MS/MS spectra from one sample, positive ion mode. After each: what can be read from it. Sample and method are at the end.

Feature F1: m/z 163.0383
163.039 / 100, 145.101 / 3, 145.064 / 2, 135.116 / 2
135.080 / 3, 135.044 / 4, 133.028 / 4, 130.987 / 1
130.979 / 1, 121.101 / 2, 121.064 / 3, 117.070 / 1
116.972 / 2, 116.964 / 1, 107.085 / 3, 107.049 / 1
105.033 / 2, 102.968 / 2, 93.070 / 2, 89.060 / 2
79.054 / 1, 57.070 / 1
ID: The ion is C9H7O3+. Eluted at 15.7 min.

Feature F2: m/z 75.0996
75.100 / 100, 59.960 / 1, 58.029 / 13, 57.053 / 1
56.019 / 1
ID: Tentative composition C4H12N+. What was isolated is the M+1 isotope of that ion. Eluted at 15.8 min.

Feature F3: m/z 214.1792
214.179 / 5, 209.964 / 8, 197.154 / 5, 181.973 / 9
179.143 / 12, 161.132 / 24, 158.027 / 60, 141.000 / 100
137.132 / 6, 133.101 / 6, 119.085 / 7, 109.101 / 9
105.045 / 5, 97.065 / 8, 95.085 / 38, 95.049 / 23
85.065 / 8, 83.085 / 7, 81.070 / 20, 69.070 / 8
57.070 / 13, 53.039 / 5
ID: The ion is C12H24NO2+. Eluted at 16.2 min.

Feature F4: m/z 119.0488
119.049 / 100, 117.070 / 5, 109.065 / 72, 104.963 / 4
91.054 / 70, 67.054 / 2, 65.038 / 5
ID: The ion is C8H7O+. Eluted at 16.4 min.

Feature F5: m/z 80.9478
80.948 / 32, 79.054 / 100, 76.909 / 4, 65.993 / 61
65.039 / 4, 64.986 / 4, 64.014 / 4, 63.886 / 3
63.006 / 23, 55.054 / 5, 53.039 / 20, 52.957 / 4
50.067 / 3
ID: Formula: undetermined. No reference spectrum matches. Eluted at 16.4 min.

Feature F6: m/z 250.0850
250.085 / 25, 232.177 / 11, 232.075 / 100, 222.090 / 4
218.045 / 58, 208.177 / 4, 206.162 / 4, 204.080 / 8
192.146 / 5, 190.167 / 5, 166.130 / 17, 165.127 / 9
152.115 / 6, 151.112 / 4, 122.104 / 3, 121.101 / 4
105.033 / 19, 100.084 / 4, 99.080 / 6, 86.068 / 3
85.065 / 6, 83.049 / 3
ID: Losses from the precursor: H2O to 232.075. Small ions: 99.080 C6H11O+, 85.065 C5H9O+. Formula: undetermined. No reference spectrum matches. Eluted at 16.4 min.

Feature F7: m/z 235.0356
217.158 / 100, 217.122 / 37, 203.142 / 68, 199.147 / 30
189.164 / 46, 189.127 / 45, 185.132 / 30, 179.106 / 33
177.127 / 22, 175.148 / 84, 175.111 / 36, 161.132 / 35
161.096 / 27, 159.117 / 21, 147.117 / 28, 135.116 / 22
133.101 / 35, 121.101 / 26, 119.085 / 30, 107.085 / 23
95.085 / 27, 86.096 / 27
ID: Small ions: 95.085 C7H11+. Formula: undetermined. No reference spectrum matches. Eluted at 16.5 min.

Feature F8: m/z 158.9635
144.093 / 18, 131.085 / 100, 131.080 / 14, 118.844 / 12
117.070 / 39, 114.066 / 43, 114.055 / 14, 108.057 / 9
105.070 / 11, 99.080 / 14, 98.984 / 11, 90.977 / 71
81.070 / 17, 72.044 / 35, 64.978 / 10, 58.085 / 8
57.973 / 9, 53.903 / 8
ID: Formula: undetermined. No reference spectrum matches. Eluted at 16.6 min.

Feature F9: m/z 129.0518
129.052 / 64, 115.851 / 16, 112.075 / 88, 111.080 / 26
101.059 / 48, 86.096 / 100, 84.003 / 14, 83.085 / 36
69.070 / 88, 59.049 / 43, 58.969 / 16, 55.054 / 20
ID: Small ions: 59.049 C3H7O+. Formula: undetermined. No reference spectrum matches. Eluted at 16.7 min.

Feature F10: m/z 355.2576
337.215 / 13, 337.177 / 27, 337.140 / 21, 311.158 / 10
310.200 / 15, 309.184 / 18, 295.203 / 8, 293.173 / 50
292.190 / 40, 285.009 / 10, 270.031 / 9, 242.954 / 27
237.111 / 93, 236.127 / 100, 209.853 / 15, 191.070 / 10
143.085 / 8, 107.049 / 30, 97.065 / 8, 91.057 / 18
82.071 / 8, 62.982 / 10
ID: Losses from the precursor: C2H7N to 310.200. Small ions: 143.085 C11H11+, 107.049 C7H7O+, 97.065 C6H9O+. Formula: undetermined. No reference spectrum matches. Eluted at 17.2 min.

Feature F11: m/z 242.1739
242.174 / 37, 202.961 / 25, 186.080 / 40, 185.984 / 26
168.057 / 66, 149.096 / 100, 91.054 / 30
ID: Formula: undetermined. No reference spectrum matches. Eluted at 17.5 min.

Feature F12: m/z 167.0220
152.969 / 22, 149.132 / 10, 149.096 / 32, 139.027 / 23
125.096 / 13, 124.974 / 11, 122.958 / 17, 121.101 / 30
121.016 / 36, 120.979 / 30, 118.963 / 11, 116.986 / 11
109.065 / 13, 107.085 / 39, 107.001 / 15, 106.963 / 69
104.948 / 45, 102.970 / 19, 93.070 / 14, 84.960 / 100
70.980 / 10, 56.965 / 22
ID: Likely inorganic or metal-containing ion. Eluted at 17.7 min.

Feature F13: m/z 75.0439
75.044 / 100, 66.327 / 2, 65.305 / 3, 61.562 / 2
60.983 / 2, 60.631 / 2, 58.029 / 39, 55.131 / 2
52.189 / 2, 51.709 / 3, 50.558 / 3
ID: Tentative composition C3H7O2+. Eluted at 17.8 min.

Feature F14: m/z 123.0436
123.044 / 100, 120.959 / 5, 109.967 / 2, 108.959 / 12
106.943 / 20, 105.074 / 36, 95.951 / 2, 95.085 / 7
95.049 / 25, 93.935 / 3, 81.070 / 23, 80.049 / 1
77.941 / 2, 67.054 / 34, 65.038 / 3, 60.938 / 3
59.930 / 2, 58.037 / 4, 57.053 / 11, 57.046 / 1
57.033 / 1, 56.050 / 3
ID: The ion is C7H7O2+. Eluted at 17.9 min.

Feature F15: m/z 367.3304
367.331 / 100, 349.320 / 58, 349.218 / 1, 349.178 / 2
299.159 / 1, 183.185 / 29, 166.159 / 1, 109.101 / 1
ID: Likely 1,13-diazacyclotetracosane-2,14-dione, O=C1CCCCCCCCCCNC(=O)CCCCCCCCCCN1 (C22H42N2O2, [M+H]+). Eluted at 18.0 min.
Fragment ions: m/z 367.331 C22H43N2O2+ precursor | m/z 349.320 C22H41N2O+ (loss of H2O) | m/z 183.185 C11H23N2+ (loss of C11H20O2)
Possible structures for C22H42N2O2 [M+H]+ (probability): 1,13-diazacyclotetracosane-2,14-dione, O=C1CCCCCCCCCCNC(=O)CCCCCCCCCCN1: 75% | other: 25%

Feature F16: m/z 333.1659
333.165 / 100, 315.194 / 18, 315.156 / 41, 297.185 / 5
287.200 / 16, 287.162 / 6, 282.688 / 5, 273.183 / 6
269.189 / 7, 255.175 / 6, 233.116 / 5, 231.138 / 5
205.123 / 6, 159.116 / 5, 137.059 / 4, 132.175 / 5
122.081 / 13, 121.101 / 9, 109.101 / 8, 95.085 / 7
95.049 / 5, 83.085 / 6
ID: Tentative composition C17H26NaO5+. Eluted at 18.2 min.
Fragment ions: m/z 333.165 C17H26NaO5+ precursor | m/z 315.156 C17H24NaO4+ (loss of H2O) | m/z 287.162 C16H24NaO3+ (loss of CH2O2) | m/z 233.116 C14H17O3+ (loss of C3H9NaO2) | m/z 231.138 C15H19O2+ (loss of C2H7NaO3) | m/z 205.123 C13H17O2+ (loss of C4H9NaO3) | m/z 159.116 C12H15+ (loss of C5H11NaO5) | m/z 137.059 C8H9O2+ (loss of C9H17NaO3) | m/z 121.101 C9H13+ | m/z 109.101 C8H13+ | m/z 95.085 C7H11+ | m/z 95.049 C6H7O+ | m/z 83.085 C6H11+

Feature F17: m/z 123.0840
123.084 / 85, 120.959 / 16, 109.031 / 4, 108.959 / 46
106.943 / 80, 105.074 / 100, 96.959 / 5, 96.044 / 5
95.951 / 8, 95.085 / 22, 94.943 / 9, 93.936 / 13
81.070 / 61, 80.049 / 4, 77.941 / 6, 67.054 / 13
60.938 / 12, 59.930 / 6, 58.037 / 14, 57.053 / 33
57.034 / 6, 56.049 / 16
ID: Losses from the precursor: H2O to 105.074. Formula: undetermined. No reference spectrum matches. Eluted at 18.5 min.

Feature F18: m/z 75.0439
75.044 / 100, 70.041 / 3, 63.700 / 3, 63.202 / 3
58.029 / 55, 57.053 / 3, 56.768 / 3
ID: C3H7O2+; most likely C3H6O2 as [M+H]+. No structure assigned. Eluted at 18.6 min.

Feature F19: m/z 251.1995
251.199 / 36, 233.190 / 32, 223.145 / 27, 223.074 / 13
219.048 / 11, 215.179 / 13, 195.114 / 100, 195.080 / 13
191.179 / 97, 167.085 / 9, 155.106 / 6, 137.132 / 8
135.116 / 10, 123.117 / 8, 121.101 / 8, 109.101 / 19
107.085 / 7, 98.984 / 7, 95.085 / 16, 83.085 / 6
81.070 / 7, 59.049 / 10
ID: C16H27O2+; most likely C16H26O2 as [M+H]+. No structure assigned. Eluted at 19.5 min.
Fragment ions: m/z 251.199 C16H27O2+ precursor | m/z 233.190 C16H25O+ (loss of H2O) | m/z 215.179 C16H23+ (loss of 2 H2O) | m/z 191.179 C14H23+ (loss of C2H4O2) | m/z 155.106 C9H15O2+ (loss of C7H12) | m/z 137.132 C10H17+ (loss of C6H10O2) | m/z 135.116 C10H15+ (loss of C6H12O2) | m/z 123.117 C9H15+ (loss of C7H12O2) | m/z 121.101 C9H13+ (loss of C7H14O2) | m/z 109.101 C8H13+ (loss of C8H14O2) | m/z 107.085 C8H11+ (loss of C8H16O2) | m/z 95.085 C7H11+ (loss of C9H16O2) | m/z 83.085 C6H11+ (loss of C10H16O2) | m/z 81.070 C6H9+ (loss of C10H18O2) | m/z 59.049 C3H7O+ (loss of C13H20O)
Possible structures for C16H26O2 [M+H]+ (probability): Sclareolide, CC1(C)CCCC2(C)C1CCC1(C)OC(=O)CC12: 35% | CC1CCC2=C(CCCC2(C)C)C1(C)CC(=O)O: 6% | CC1CCC2C(C)(C)CCCC23OC(=O)CC13C: 5% | CC1CCC2C(C)(C)CCCC23CC(=O)OC13C: 5% | CC1CC2C(C)(C)CCCC2(C)C2CC(=O)OC12: 4% | other: 45%

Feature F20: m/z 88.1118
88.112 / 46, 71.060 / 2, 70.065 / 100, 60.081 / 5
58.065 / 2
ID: The ion is C5H14N+. Eluted at 19.7 min.

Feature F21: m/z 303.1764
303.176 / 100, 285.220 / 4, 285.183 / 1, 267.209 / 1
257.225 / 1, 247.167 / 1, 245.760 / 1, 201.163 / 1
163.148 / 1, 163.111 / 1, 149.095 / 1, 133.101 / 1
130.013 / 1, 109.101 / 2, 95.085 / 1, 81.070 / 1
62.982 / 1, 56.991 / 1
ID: Small ions: 163.148 C12H19+, 163.111 C11H15O+, 133.101 C10H13+, 109.101 C8H13+, 95.085 C7H11+, 81.070 C6H9+. Formula: undetermined. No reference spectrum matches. Eluted at 19.7 min.

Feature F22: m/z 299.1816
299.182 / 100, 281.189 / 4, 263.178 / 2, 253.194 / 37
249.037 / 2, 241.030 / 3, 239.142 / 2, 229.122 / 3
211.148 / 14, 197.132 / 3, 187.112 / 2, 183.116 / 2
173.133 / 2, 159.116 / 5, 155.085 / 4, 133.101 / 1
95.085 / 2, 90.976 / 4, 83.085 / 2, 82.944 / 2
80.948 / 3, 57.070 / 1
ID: Small ions: 173.133 C13H17+, 159.116 C12H15+, 155.085 C12H11+, 95.085 C7H11+, 83.085 C6H11+. Ranked ion formulas (unconfirmed): C20H27S+ 0.17. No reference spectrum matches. Eluted at 19.8 min.

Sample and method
Instrument: Q Exactive HF
Study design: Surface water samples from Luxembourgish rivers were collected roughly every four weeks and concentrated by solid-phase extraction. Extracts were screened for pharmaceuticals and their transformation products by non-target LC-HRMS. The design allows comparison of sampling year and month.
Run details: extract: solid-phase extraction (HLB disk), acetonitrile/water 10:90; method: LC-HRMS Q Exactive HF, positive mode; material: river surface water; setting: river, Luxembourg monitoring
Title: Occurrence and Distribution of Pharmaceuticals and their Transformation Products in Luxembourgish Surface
